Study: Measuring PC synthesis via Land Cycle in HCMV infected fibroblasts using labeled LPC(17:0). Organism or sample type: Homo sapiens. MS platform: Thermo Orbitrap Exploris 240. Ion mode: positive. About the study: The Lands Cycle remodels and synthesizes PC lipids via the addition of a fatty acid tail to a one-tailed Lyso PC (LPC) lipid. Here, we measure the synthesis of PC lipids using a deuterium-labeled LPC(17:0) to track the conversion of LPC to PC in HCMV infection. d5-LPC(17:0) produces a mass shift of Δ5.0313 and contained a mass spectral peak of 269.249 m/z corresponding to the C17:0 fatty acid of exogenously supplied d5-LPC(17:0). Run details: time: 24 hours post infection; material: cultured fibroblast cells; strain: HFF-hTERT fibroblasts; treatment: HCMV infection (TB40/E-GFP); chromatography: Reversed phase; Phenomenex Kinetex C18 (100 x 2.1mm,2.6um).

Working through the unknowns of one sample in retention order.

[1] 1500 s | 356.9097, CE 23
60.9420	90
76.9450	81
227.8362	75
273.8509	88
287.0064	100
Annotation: Likely inorganic or metal-containing ion. The spectrum may be mixed.

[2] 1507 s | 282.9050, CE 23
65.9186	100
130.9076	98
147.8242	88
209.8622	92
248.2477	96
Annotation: Likely inorganic or metal-containing ion.

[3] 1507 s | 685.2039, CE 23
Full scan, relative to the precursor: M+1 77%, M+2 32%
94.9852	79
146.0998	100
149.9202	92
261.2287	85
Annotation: Likely siloxane background ion. A better scan would help confirm this.

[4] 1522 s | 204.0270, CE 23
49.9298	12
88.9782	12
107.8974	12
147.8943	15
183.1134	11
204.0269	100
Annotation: Likely inorganic or metal-containing ion. The spectrum may be mixed.

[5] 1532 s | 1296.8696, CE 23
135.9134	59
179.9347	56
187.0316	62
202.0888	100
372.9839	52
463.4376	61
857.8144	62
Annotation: Tentative composition C66H119KN11O12+. Another ion of the same compound would help confirm this.

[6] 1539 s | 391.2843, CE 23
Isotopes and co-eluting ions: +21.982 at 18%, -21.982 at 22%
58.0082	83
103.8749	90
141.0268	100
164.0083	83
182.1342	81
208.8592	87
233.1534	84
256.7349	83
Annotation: Tentative composition C24H39O4+. Much of the strong signal is not assigned to this ion.

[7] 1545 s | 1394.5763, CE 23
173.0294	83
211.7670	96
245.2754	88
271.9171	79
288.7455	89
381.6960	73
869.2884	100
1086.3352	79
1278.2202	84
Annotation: Tentative composition C63H88N13O19S2+. Much of the strong signal is not assigned to this ion.

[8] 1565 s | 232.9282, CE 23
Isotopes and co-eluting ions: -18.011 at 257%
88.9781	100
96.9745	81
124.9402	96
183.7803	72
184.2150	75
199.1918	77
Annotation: Likely inorganic or metal-containing ion.
